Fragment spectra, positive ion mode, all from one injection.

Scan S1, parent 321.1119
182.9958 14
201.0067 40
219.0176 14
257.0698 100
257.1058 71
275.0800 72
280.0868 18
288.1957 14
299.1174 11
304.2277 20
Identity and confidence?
No formula scored well. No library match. Elutes at 4.5 min.

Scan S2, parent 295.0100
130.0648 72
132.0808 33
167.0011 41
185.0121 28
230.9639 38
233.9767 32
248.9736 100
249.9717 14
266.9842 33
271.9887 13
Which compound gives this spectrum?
Fragments with one fitting formula: 130.0648 C9H8N+. Commonly read as 130.0648 (indole methylene), though other structures fit. No formula scored well. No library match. Elutes at 1.0 min.

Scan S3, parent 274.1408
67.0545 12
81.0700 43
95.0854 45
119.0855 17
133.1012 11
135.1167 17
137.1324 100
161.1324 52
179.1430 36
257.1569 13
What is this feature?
Fragments with one fitting formula: 161.1324 C12H17+, 137.1324 C10H17+, 135.1167 C10H15+, 133.1012 C10H13+, 119.0855 C9H11+, 95.0854 C7H11+, 81.0700 C6H9+, 67.0545 C5H7+. No formula scored well. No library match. Elutes at 4.5 min.

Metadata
Organism: Mus musculus
Instrument: Q Exactive
Study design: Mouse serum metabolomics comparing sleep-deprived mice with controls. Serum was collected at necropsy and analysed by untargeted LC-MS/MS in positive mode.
Sample: material: serum; treatment: sleep deprivation; method: C18 reverse phase, positive mode, Q Exactive; strain: C57BL/6N; extract: methanol-water (4:1)
Dataset: ONR Primary - plasma
Keywords: sleep, GNPS, plasma, metabolomics
